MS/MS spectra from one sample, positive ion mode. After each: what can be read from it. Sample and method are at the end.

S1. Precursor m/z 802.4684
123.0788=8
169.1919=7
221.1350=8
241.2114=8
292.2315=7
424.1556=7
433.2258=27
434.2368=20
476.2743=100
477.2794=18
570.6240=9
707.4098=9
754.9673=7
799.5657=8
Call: No confident formula. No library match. Elutes at 5.8 min.

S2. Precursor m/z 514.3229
89.0584=26
132.8899=9
133.0865=38 [C6H13O3+]
177.1122=58 [C8H17O4+]
188.0966=8
189.1046=13
190.1320=7
199.1279=9
215.1273=100 [C11H19O4+]
216.1299=22
303.1734=8
479.2889=25
497.2937=30 [C23H45O11+]
514.3187=43 [C23H48NO11+ precursor]
Call: Ion C23H48NO11+, likely [M+NH4]+ of C23H44O11; structure open. A better scan would help confirm this. Elutes at 3.7 min.
Chance of each structure for C23H44O11 [M+NH4]+: 0.15 O=C(O)CCCCCCCC(=O)OCCOCCOCCOCCOCCOCCOCCO (in silico); 0.85 none of these

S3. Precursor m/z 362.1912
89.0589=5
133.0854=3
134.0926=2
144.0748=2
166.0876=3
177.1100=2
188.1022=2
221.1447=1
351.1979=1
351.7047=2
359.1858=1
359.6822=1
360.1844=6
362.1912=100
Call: Small ions: 89.0589 C4H9O2+. Possible markers: 89.0589 (polyethylene glycol unit). No confident formula. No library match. Elutes at 3.1 min.

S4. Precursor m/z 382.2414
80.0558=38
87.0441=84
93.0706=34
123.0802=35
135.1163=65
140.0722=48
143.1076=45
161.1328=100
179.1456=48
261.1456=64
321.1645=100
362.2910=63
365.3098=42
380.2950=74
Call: Small ions: 161.1328 C12H17+, 135.1163 C10H15+, 93.0706 C7H9+, 87.0441 C4H7O2+. No confident formula. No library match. Elutes at 4.6 min.

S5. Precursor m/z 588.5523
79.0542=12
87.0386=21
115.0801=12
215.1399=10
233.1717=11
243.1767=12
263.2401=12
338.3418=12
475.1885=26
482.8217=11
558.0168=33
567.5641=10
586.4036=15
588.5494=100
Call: Small ions: 79.0542 C6H7+. No confident formula. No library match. Elutes at 9.0 min.

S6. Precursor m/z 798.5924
309.2610=22
310.2606=10
337.2599=5
338.2536=5 [C16H36NO6+]
355.2600=31
373.2731=33 [C24H37O3+]
391.2830=69 [C24H39O4+]
392.2903=13 [C24H40O4+•]
408.3103=49 [C24H42NO4+]
410.3130=7
413.2649=100
414.2715=9
431.2696=6 [C33H35+]
795.5112=6
Call: Tentative composition C48H80NO8+. Another ion of the same compound would help confirm this. Elutes at 5.0 min.

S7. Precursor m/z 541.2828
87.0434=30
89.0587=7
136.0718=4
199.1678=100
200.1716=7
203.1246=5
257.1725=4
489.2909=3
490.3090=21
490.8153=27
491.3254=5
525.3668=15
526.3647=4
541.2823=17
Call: Small ions: 89.0587 C4H9O2+, 87.0434 C4H7O2+. No confident formula. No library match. Elutes at 5.6 min.

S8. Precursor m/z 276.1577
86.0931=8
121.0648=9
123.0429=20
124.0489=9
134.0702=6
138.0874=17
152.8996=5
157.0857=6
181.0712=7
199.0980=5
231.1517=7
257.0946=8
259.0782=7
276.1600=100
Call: Tentative composition C16H22NO3+. A better scan would help confirm this. Elutes at 3.7 min.

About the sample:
Sample origin: Homo sapiens
Mass spectrometer: maXis
Study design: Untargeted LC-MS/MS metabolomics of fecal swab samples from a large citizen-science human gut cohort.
Clinical group: unhealthy (not otherwise specified)
Extract: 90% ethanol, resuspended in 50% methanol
Material: feces
Project: AmericanGut3K dataset
Repository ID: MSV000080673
